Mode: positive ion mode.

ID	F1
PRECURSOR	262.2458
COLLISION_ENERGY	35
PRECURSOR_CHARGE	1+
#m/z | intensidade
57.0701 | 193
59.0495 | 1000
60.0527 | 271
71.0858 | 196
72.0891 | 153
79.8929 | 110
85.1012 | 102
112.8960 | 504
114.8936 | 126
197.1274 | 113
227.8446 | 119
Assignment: Ion C15H33O3+, likely [M+H]+ of C15H32O3; structure open. What was isolated is the M+1 isotope of that ion. Confidence 0.90. Eluted at 9.0 min.

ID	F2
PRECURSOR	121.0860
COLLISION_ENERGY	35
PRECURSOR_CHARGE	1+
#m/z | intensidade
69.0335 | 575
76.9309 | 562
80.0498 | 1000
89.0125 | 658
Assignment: Ion C5H13O3+, likely [M+H]+ of C5H12O3; structure open. Some main peaks are unassigned, so the spectrum may be mixed. Eluted at 9.0 min.

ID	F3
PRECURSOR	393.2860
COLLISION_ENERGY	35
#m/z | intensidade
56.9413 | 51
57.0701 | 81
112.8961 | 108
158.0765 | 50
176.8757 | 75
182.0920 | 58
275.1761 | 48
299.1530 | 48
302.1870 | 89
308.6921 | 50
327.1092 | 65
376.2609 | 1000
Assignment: Tentatively CC(C)(C)C(=O)Nc1cc(NC(=O)C(C)(C)C)cc(NC(=O)C(C)(C)C)c1 (C21H33N3O3, [M+NH4]+). This scan alone may not settle the call. Confidence 0.55. Eluted at 9.0 min.
Structure candidates for C21H33N3O3 [M+NH4]+, most likely first: CC(C)(C)C(=O)Nc1cc(NC(=O)C(C)(C)C)cc(NC(=O)C(C)(C)C)c1: 0.55; other: 0.45
Peak assignments: 57.0701: C4H9+; 275.1761: C16H23N2O2+; 376.2609: C21H34N3O3+ (loss of NH3)

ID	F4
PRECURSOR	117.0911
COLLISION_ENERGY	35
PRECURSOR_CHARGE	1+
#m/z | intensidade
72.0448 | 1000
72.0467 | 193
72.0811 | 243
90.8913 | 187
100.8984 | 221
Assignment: Ion C6H13O2+, likely [M+H]+ of C6H12O2; structure open. Some main peaks are unassigned, so the spectrum may be mixed. Eluted at 9.0 min.

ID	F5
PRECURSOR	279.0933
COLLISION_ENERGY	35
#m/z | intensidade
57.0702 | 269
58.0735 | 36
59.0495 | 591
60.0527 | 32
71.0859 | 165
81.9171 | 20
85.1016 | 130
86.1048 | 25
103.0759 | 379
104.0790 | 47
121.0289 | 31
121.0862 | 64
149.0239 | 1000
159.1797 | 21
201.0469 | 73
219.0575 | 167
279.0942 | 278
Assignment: Best ion formula, uncertain: C18H16OP+. Some main peaks are unassigned, so the spectrum may be mixed. The spectrum may be mixed. Eluted at 9.0 min.

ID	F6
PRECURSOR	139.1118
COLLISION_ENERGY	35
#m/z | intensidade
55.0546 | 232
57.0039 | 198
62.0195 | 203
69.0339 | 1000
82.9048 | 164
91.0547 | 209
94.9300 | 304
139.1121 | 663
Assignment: Ion C9H15O+, likely [M+H]+ of C9H14O; structure open. Confidence 0.78. The spectrum may be mixed. Eluted at 9.0 min.
Structure candidates for C9H14O [M+H]+, most likely first: Isophorone, CC1=CC(=O)CC(C)(C)C1: 0.11; 2-pentylfuran, CCCCCc1ccco1: 0.04; other: 0.85
Peak assignments: 55.0546: C4H7+ (loss of C5H8O); 69.0339: C4H5O+ (loss of C5H10); 91.0547: C7H7+ (loss of C2H8O); 139.1121: C9H15O+ precursor

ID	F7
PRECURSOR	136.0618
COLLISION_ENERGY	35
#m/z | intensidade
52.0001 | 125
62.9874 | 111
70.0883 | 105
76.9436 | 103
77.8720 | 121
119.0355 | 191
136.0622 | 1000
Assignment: Composition C5H6N5+; not identified further. Eluted at 9.1 min.

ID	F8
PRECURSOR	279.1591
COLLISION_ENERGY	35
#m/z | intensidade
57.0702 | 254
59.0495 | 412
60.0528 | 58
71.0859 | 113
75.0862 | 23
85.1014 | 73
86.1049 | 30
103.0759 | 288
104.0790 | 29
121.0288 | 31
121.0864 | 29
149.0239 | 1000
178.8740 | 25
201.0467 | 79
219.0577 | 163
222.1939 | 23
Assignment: Ion C16H23O4+, likely [M+H]+ of C16H22O4; structure open. Confidence 0.79. The spectrum may be mixed. Eluted at 9.1 min.
Structure candidates for C16H22O4 [M+H]+, most likely first: Octyl hydrogen phthalate, CCCCCCCCOC(=O)c1ccccc1C(=O)O: 0.21; Diisobutyl phthalate, CC(C)COC(=O)c1ccccc1C(=O)OCC(C)C: 0.09; Dibutyl phthalate, CCCCOC(=O)c1ccccc1C(=O)OCCCC: 0.06; other: 0.64
Peak assignments: 57.0702: C4H9+; 59.0495: C3H7O+; 71.0859: C5H11+; 85.1014: C6H13+; 103.0759: C5H11O2+; 149.0239: C8H5O3+

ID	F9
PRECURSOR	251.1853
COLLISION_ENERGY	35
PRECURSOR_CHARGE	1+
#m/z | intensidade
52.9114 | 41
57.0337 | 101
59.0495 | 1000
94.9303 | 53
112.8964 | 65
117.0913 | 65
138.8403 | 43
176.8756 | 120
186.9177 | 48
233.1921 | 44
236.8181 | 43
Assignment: Ion C12H27O5+, likely [M+H]+ of C12H26O5; structure open. This scan alone may not settle the call. Confidence 0.93. Eluted at 9.1 min.
Structure candidates for C12H26O5 [M+H]+, most likely first: Tetrapropylene glycol, CC(O)COC(C)COC(C)COC(C)CO: 0.48; CC(O)COCC(C)OC(C)COCC(C)O: 0.06; 1-[2-[2-(2-hydroxypropoxy)propoxy]propoxy]propan-2-ol, CC(O)COCC(C)OCC(C)OCC(C)O: 0.05; 3-[3-[3-(3-hydroxypropoxy)propoxy]propoxy]propan-1-ol, OCCCOCCCOCCCOCCCO: 0.03; other: 0.38
Peak assignments: 57.0337: C3H5O+; 59.0495: C3H7O+; 117.0913: C6H13O2+

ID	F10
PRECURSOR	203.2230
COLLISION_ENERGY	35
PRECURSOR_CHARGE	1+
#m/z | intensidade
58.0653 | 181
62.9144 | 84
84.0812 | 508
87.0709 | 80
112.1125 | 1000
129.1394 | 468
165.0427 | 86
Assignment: [M+H]+ of C10H26N4: Spermine, NCCCNCCCCNCCCN. Likely class: Organonitrogen compounds. Confidence 0.91. Eluted at 9.1 min.
Structure candidates for C10H26N4 [M+H]+, most likely first: Spermine, NCCCNCCCCNCCCN: 0.91; other: 0.09
Peak assignments: 58.0653: C3H8N+; 84.0812: C5H10N+; 129.1394: C7H17N2+ (*CCCCNCCCN)

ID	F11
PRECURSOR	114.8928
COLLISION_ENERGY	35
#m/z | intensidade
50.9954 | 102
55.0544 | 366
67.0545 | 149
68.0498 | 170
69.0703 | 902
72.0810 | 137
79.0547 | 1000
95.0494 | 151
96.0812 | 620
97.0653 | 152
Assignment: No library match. No confident formula. The spectrum may be mixed. Eluted at 9.1 min.

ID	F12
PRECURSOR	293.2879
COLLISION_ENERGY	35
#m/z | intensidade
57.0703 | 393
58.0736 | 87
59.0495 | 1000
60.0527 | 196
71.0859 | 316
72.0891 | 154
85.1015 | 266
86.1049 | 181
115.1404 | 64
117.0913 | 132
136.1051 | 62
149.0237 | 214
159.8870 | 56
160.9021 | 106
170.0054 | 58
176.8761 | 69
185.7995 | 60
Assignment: Ion C16H38NO3+, likely [M+NH4]+ of C16H34O3; structure open. What was isolated is the M+1 isotope of that ion. Confidence 0.89. Eluted at 9.1 min.

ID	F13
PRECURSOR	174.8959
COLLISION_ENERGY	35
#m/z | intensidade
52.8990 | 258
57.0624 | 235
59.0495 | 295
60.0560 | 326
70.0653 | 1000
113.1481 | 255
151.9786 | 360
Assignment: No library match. No confident formula. Eluted at 9.1 min.

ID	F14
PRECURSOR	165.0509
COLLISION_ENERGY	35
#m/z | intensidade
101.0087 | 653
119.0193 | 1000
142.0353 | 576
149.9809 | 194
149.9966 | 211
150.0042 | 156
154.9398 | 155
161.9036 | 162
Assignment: Likely magnesium adduct ion: MgC6H9N2O2+. Confidence 0.65. Eluted at 9.1 min.

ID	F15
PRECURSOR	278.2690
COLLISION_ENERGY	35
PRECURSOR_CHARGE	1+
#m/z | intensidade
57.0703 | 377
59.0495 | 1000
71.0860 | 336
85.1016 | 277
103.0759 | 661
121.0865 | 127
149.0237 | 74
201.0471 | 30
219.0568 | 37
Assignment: [M+NH4]+ of C15H32O3; a weak lead is 1-[2-(2-methoxyethoxy)ethoxy]decane, CCCCCCCCCCOCCOCCOC or something close to it. Confidence 0.52. Eluted at 9.1 min.
Structure candidates for C15H32O3 [M+NH4]+, most likely first: 1-[2-(2-methoxyethoxy)ethoxy]decane, CCCCCCCCCCOCCOCCOC: 0.52; 2-(1-decoxypropan-2-yloxy)ethanol, CCCCCCCCCCOCC(C)OCCO: 0.04; other: 0.44
Peak assignments: 57.0703: C4H9+; 59.0495: C3H7O+; 71.0860: C5H11+; 85.1016: C6H13+; 103.0759: C5H11O2+; 121.0865: C5H13O3+

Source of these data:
Organism: Vibrio cholerae
Mass spectrometer: Thermo Fusion Orbitrap
This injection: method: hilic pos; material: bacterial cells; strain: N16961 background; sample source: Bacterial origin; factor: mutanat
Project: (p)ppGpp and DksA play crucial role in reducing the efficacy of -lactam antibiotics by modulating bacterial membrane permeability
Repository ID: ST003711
